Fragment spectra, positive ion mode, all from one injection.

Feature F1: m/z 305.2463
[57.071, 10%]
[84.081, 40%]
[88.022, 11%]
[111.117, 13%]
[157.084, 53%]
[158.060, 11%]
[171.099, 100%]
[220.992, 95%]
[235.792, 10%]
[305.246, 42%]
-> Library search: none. No formula scored well. By mass alone: 111.117 C8H15+, 84.081 C5H10N+, 57.071 C4H9+. It comes off at 41.5 min.

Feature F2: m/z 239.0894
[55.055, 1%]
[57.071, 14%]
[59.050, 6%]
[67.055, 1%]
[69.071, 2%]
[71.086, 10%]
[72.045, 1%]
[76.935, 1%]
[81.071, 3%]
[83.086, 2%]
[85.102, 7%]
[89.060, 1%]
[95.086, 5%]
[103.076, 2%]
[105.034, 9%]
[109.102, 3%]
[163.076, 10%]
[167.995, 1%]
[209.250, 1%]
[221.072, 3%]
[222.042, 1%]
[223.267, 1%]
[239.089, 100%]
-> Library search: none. Tentative formulas, best first: C10H16NaO5+ (83% of fragment height). By mass alone: 109.102 C8H13+, 103.076 C5H11O2+, 95.086 C7H11+, 89.060 C4H9O2+, 85.102 C6H13+, 83.086 C6H11+, 81.071 C6H9+, 72.045 C3H6NO+, 71.086 C5H11+, 69.071 C5H9+, 59.050 C3H7O+, 57.071 C4H9+, 55.055 C4H7+. It comes off at 41.5 min.

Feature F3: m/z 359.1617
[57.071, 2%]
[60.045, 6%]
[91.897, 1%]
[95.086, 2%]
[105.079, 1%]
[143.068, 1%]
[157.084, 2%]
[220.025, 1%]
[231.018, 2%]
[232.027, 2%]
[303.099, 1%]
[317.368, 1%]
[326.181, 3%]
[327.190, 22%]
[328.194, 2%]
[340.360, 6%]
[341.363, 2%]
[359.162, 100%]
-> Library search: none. Tentative formulas, best first: C20H27N2S2+ (44% of fragment height); C14H28N2NaO5S+ (66% of fragment height). By mass alone: 95.086 C7H11+, 60.045 C2H6NO+, 57.071 C4H9+. It comes off at 41.5 min.

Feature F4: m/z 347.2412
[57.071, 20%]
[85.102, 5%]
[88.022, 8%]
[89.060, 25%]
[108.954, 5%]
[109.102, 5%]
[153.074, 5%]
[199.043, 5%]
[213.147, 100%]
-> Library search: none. No formula scored well. By mass alone: 109.102 C8H13+, 89.060 C4H9O2+, 85.102 C6H13+, 57.071 C4H9+. It comes off at 41.5 min.

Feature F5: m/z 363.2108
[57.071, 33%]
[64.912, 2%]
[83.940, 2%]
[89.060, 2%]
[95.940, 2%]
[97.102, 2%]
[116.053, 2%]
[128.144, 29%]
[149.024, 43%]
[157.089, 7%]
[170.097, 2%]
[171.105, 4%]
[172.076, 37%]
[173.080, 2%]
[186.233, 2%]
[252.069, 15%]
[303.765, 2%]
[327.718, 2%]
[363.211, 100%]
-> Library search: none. No formula scored well. By mass alone: 128.144 C8H18N+, 89.060 C4H9O2+, 57.071 C4H9+. It comes off at 41.5 min.

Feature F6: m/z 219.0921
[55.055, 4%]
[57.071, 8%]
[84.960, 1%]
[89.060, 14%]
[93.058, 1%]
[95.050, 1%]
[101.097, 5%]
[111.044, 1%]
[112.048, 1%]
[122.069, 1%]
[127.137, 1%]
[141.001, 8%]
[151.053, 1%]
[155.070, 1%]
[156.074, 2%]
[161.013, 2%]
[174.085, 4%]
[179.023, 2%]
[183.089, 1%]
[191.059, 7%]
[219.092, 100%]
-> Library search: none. No formula scored well. By mass alone: 101.097 C6H13O+, 95.050 C6H7O+, 89.060 C4H9O2+, 57.071 C4H9+, 55.055 C4H7+. It comes off at 41.6 min.

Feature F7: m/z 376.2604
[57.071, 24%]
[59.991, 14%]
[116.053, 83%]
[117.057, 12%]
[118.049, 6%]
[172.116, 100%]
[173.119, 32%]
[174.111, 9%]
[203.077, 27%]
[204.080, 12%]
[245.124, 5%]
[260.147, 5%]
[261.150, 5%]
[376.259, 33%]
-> Ion formula C21H34N3O3+; adduct and structure open. This scan alone may not settle the call. Much of the strong signal is not assigned to this ion. It comes off at 41.4 min.

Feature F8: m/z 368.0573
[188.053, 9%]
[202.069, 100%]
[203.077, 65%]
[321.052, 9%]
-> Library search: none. Tentative formulas, best first: C17H13F3NO3S+ (85% of fragment height). It comes off at 41.4 min.

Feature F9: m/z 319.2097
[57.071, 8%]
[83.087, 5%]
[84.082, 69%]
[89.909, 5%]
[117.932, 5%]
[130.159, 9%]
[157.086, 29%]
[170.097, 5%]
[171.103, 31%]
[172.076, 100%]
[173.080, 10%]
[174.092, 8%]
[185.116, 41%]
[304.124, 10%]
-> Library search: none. No formula scored well. By mass alone: 130.159 C8H20N+, 84.082 C5H10N+, 57.071 C4H9+. It comes off at 41.4 min.

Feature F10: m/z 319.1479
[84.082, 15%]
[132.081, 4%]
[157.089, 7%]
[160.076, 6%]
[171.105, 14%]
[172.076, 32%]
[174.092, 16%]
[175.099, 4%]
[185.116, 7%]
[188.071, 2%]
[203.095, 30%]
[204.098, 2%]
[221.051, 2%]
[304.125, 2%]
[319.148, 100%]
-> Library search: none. Tentative formulas, best first: C17H23N2O2S+ (88% of fragment height). If right, neutral C17H22N2O2S, [M+H]+. If C17H23N2O2S+: fragments: 188.071 C11H10NO2+, 172.076 C11H10NO+, 160.076 C10H10NO+, 132.081 C9H10N+, 84.082 C5H10N+. It comes off at 41.6 min.

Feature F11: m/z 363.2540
[57.071, 88%] "C4H9+"
[89.060, 7%]
[128.144, 41%]
[149.024, 100%] "C8H5O3+"
[157.089, 7%]
[170.096, 5%]
[171.104, 23%]
[172.076, 62%]
[173.080, 4%]
[252.069, 29%]
-> Tentatively Diheptyl phthalate, CCCCCCCOC(=O)c1ccccc1C(=O)OCCCCCCC or a related isomer (C22H34O4, [M+H]+). Likely class: Benzene and substituted derivatives. Estimated probability 0.64. It comes off at 41.5 min.
Structure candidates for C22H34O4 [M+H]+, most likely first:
  Diisoheptyl phthalate, CC(C)CCCCOC(=O)c1ccccc1C(=O)OCCCCC(C)C, p=21%
  Diheptyl phthalate, CCCCCCCOC(=O)c1ccccc1C(=O)OCCCCCCC, p=17%
  other, p=62%

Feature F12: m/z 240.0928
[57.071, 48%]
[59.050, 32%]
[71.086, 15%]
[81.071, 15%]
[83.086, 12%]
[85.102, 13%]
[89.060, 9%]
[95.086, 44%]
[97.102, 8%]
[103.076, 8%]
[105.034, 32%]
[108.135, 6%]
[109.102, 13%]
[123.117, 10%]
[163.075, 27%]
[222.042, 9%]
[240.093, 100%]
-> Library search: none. No formula scored well. By mass alone: 89.060 C4H9O2+, 85.102 C6H13+, 83.086 C6H11+, 59.050 C3H7O+, 57.071 C4H9+. It comes off at 41.4 min.

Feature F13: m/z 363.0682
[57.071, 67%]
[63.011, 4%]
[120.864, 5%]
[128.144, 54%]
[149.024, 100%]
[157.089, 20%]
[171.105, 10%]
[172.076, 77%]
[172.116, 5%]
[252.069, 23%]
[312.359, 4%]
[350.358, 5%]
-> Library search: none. Tentative formulas, best first: C13H19N2O6S2+ (89% of fragment height). If right, neutral C13H18N2O6S2, [M+H]+. If C13H19N2O6S2+: assigned ions: 252.069 C12H14NO3S+, 172.076 C11H10NO+, 149.024 C8H5O3+, 57.071 C4H9+. It comes off at 41.5 min.

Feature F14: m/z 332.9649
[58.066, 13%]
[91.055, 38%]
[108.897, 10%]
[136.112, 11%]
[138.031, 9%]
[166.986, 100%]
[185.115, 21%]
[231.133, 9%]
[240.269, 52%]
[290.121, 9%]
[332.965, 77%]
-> The ion at 166.986 would be the monomer if this is a proton-bound dimer. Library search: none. No formula scored well. By mass alone: 91.055 C7H7+, 58.066 C3H8N+. It comes off at 41.5 min.

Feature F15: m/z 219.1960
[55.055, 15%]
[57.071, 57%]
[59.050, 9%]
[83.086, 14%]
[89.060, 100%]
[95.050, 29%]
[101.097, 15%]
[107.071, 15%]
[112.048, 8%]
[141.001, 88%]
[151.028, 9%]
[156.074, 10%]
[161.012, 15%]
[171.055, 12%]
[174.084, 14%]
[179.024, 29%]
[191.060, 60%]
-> Best ion formula, uncertain: C12H27O3+. The call may need more than this one scan. It comes off at 41.6 min.

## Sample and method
Source given for the study: environmental samples
Study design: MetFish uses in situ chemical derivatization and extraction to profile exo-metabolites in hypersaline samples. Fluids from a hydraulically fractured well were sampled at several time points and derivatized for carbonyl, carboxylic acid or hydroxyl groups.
Material: fracking fluid
Method: amino acid targeted analysis
Title: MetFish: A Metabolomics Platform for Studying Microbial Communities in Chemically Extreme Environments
